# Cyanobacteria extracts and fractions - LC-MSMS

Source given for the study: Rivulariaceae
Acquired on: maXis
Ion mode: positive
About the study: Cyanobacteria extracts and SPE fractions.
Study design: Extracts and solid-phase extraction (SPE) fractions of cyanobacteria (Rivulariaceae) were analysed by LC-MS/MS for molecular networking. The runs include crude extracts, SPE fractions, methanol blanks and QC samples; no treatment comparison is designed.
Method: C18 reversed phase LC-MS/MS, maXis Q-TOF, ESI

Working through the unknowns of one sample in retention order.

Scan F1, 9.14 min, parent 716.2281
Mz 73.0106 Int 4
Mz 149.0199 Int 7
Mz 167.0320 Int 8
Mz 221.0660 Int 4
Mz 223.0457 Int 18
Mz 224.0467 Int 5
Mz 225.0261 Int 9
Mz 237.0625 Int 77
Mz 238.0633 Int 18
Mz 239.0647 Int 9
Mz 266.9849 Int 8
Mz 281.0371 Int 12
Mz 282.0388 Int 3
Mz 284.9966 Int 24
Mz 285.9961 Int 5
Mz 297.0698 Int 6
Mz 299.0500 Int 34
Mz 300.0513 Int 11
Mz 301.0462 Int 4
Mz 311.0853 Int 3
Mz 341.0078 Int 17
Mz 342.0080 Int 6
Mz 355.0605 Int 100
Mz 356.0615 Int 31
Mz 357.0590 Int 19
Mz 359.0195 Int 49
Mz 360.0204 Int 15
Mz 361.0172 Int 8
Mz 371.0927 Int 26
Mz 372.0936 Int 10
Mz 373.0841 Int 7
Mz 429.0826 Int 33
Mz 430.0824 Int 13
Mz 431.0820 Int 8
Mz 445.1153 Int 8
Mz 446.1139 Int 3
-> Ranked ion formulas (unconfirmed): C34H38NO16+ (100% of fragment height).

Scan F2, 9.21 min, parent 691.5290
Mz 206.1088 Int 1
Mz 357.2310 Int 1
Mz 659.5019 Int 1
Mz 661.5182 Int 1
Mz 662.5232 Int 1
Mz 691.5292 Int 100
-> Likely inorganic or metal-containing ion. This scan alone may not settle the call. Estimated probability 0.77.

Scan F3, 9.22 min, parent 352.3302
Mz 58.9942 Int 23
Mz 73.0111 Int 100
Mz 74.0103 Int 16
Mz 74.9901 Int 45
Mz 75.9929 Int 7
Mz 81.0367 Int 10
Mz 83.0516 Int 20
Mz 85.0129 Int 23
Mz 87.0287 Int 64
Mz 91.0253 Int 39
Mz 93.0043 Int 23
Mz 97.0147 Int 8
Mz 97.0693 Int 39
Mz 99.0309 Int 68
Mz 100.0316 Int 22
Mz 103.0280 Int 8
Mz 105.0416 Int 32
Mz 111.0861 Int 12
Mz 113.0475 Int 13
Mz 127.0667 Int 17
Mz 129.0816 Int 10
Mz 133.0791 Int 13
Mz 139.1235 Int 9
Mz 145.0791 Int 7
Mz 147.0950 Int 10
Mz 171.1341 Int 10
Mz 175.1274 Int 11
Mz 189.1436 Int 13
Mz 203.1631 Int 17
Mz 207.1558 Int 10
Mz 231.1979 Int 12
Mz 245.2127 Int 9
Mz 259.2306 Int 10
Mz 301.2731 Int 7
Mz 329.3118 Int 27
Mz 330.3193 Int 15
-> Fragments with one fitting formula: 139.1235 C8H15N2+.

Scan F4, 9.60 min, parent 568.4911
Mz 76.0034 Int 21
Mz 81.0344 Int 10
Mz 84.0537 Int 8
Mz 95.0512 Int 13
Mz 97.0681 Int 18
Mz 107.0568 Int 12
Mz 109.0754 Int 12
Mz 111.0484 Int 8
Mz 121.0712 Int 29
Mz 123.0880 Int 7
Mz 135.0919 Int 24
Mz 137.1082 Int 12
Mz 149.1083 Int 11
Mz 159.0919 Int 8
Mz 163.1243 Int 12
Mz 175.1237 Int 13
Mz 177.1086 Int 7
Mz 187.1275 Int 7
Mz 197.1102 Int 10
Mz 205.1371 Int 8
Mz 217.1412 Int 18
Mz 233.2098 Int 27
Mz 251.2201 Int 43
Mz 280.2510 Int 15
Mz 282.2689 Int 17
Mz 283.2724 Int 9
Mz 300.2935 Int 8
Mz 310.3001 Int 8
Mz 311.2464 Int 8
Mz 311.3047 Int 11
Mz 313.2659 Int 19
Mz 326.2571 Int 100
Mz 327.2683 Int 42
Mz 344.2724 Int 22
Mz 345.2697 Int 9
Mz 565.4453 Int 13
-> Fragments with one fitting formula: 137.1082 C8H13N2+, 81.0344 C5H5O+.

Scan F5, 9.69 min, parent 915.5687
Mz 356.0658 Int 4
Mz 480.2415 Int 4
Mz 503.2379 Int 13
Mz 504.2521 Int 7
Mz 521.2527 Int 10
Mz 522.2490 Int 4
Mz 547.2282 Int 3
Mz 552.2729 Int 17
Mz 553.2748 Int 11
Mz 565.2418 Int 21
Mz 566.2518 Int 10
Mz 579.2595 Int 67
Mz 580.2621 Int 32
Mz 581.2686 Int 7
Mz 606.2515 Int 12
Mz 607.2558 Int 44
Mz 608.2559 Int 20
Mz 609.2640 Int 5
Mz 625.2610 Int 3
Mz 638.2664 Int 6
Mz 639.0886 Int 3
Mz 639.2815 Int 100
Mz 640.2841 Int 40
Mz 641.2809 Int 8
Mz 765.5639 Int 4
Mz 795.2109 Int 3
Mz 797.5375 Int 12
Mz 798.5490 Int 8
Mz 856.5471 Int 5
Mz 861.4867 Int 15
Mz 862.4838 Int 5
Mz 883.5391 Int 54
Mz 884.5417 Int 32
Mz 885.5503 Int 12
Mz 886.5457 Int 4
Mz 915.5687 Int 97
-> Precursor loses CH2O to 885.5503, CH4O to 883.5391.

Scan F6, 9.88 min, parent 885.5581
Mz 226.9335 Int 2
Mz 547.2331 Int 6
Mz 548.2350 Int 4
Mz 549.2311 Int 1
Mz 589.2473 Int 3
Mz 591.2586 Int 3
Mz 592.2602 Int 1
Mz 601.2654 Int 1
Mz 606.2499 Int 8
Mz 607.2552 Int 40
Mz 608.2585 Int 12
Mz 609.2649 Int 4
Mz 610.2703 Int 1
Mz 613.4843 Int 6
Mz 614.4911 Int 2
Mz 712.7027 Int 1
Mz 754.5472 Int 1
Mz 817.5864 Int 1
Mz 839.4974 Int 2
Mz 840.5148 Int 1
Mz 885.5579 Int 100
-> Likely formula C55H72N4O6 ([M+H]+, ion C55H73N4O6+). Likely class: Tetrapyrroles and derivatives. Estimated probability 0.85.
Candidates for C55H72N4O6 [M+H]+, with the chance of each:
  C=CC1=C(C)C2=NC1=CC1=NC(=C(CC)C1=CO)C=c1[nH]c3c(c1C)C(=O)C(C(=O)OC)C=3C1=NC(=C2)C(C)C1CCC(=O)OCC=C(C)CCCC(C)CCCC(C)CCCC(C)C, p=30%
  C=CC1=C(C)C2=NC1=CC1=NC(=CC3=NC4=C(C5=NC(=C2)C(C)C5CCC(=O)OCC=C(C)CCCC(C)CCCC(C)CCCC(C)C)C(O)(C(=O)OC)C(=O)C4=C3C)C(CC)=C1C, p=7%
  C=CC1=C2C=C3N=C(C=c4[nH]c5c(c4C)C(=O)C(C(=O)OC)C=5C4=NC(=CC(=N2)C1=CO)C(C)C4CCC(=O)OCC=C(C)CCCC(C)CCCC(C)CCCC(C)C)C(CC)=C3C, p=4%
  other, p=59%

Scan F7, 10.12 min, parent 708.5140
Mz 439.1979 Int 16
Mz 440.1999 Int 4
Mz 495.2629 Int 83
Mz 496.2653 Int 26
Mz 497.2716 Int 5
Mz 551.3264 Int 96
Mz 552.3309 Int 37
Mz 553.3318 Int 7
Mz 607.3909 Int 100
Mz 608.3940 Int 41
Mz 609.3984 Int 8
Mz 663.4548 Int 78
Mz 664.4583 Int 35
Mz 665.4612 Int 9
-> Ranked ion formulas (unconfirmed): C37H76NO7P2+ (89% of fragment height).

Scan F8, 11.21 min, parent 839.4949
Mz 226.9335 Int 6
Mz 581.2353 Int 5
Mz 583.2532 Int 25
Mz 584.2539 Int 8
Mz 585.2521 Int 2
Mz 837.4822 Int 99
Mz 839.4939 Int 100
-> Best ion formula, uncertain: C46H72NaO12+. This scan alone may not settle the call.

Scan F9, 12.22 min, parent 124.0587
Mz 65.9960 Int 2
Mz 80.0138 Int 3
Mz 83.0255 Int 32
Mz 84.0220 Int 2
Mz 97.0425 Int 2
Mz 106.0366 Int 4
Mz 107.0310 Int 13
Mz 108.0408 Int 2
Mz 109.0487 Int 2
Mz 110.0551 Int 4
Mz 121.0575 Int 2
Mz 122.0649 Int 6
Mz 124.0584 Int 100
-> Precursor loses NH3 to 107.0310. Fragments with one fitting formula: 109.0487 C3H9O4+.
